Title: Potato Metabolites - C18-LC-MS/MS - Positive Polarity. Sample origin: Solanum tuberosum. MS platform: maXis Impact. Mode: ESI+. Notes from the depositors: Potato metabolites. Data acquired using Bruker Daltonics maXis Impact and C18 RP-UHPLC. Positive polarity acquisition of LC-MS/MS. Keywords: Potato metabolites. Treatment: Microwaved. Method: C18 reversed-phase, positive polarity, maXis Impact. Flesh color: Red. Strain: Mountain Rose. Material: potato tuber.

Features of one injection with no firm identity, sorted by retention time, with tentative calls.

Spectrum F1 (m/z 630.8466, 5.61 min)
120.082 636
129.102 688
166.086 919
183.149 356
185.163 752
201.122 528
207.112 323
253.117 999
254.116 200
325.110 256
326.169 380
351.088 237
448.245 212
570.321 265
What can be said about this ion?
Fragments with one fitting formula: 120.082 C8H10N+. Formula: undetermined. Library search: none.

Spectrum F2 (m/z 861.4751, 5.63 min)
101.070 512 C4H9N2O+
110.075 350
129.101 620
130.064 452 C9H8N+
138.054 999 C7H8NO2+
147.047 449
175.092 375
204.083 778
215.134 379 C9H19N4S+
245.126 568
271.059 354
426.199 445
859.355 820
861.478 725 C38H69N8O12S+ precursor
What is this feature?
Ion C38H69N8O12S+, likely [M+H]+ of C38H68N8O12S; structure open. This scan alone may not settle the call.

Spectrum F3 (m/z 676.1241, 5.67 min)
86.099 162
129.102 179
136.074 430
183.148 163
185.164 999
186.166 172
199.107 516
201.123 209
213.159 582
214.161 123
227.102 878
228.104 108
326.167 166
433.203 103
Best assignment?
Formula: undetermined. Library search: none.

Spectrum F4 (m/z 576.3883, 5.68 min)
109.101 27 C8H13+
114.092 26 C6H12NO+
131.083 25
133.100 25 C10H13+
157.099 59
159.116 34 C12H15+
253.194 218 C19H25+
254.198 38
271.205 84 C19H27O+
415.321 39 C27H43O3+
433.256 22 C25H37O6+
558.376 93 C33H52NO6+
559.383 35
576.388 999 C33H54NO7+ precursor
Which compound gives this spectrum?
Tentatively 3beta-{O-glucopyranosyloxy}-22alphaN-spirosol-5-ene, CC1CCC2(NC1)OC1CC3C4CC=C5CC(OC6OC(CO)C(O)C(O)C6O)CCC5(C)C4CCC3(C)C1C2C or a related isomer (C33H53NO7, [M+H]+). Class: Steroids and steroid derivatives.
Possible structures for C33H53NO7 [M+H]+ (probability): 0.52 3beta-{O-glucopyranosyloxy}-22alphaN-spirosol-5-ene, CC1CCC2(NC1)OC1CC3C4CC=C5CC(OC6OC(CO)C(O)C(O)C6O)CCC5(C)C4CCC3(C)C1C2C | 0.48 none of these

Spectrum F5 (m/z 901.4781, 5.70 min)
145.049 205 C6H9O4+
163.060 119 C6H11O5+
253.194 999 C19H25+
254.197 229
255.208 102
271.205 445 C19H27O+
397.308 224 C27H41O2+
415.319 115 C27H43O3+
433.258 99 C25H37O6+
577.372 144 C33H53O8+
595.308 107 C31H47O11+
739.425 224 C39H63O13+
740.426 121
901.476 210 C45H73O18+ precursor
Which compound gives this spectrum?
Tentatively CC(CCC1(O)OC2CC3C4CC=C5CC(OC6OC(CO)C(OC7OC(CO)C(O)C(O)C7O)C(O)C6O)CCC5(C)C4CCC3(C)C2C1C)COC1OC(CO)C(O)C(O)C1O or a related isomer (C45H74O19, [M+H-H2O]+). Class: Steroids and steroid derivatives.
Possible structures for C45H74O19 [M+H-H2O]+ (probability): 0.04 CC(CCC1(O)OC2CC3C4CC=C5CC(OC6OC(CO)C(O)C(O)C6OC6OC(CO)C(O)C(O)C6O)CCC5(C)C4CCC3(C)C2C1C)COC1OC(CO)C(O)C(O)C1O | 0.04 Melongoside O, CC(CCC1(O)OC2CC3C4CC=C5CC(OC6OC(CO)C(O)C(OC7OC(CO)C(O)C(O)C7O)C6O)CCC5(C)C4CCC3(C)C2C1C)COC1OC(CO)C(O)C(O)C1O | 0.04 CC(CCC1(O)OC2CC3C4CC=C5CC(OC6OC(CO)C(OC7OC(CO)C(O)C(O)C7O)C(O)C6O)CCC5(C)C4CCC3(C)C2C1C)COC1OC(CO)C(O)C(O)C1O | 0.88 none of these

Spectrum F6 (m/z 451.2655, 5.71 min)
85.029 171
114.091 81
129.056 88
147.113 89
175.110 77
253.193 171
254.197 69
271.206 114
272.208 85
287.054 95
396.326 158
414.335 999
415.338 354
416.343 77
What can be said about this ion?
Precursor loses C6H12O6 to 271.206. Fragments with one fitting formula: 85.029 C4H5O2+. Formula: undetermined. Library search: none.

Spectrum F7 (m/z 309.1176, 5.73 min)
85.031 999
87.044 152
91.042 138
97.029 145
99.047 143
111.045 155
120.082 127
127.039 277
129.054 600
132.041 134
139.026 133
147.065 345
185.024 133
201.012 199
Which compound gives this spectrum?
Precursor loses C6H10O5 to 147.065, C6H12O6 to 129.054. Fragments with one fitting formula: 120.082 C8H10N+, 111.045 C6H7O2+, 87.044 C4H7O2+. Formula: undetermined. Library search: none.

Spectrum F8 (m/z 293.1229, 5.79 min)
83.050 342 C5H7O+
85.031 999
95.050 184 C6H7O+
99.045 208 C5H7O2+
109.030 205 C6H5O2+
111.044 898 C6H7O2+
113.061 169 C6H9O2+
125.061 176
129.055 622 C6H9O3+
147.065 205 C6H11O4+
153.055 525 C8H9O3+
157.051 158 C7H9O4+
171.064 348 C8H11O4+
179.069 158
What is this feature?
The ion is C12H21O8+.

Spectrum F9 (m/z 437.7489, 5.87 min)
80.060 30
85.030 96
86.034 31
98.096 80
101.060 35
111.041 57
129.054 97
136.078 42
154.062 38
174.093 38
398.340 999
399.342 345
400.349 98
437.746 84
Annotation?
Fragments with one fitting formula: 98.096 C6H12N+, 85.030 C4H5O2+. Formula: undetermined. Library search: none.

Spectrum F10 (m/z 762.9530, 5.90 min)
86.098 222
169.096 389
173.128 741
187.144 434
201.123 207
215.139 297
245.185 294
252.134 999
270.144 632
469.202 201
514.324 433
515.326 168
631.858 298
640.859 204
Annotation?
Fragments with one fitting formula: 86.098 C5H12N+. Formula: undetermined. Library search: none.

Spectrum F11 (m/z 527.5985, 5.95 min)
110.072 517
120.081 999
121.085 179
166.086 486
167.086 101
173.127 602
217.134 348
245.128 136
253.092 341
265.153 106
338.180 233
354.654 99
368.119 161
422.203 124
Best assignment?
Fragments with one fitting formula: 120.081 C8H10N+. Formula: undetermined. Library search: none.

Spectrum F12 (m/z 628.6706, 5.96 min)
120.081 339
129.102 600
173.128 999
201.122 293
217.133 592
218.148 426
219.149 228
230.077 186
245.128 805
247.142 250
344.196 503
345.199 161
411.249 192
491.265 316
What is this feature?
Fragments with one fitting formula: 120.081 C8H10N+. Formula: undetermined. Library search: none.

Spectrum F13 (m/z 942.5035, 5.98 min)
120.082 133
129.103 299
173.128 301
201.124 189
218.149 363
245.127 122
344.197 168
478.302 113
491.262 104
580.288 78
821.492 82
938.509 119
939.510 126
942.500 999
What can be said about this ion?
Tentative composition C47H76NO18+. Another ion of the same compound would help confirm this.

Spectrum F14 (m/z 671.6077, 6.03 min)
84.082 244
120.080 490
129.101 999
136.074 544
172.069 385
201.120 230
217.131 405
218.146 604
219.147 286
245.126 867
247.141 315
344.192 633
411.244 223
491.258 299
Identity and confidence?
Fragments with one fitting formula: 84.082 C5H10N+. Formula: undetermined. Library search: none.

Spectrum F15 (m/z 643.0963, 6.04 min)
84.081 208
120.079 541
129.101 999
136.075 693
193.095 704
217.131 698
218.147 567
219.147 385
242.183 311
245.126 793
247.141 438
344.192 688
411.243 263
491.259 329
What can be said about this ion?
Fragments with one fitting formula: 84.081 C5H10N+. Formula: undetermined. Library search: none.
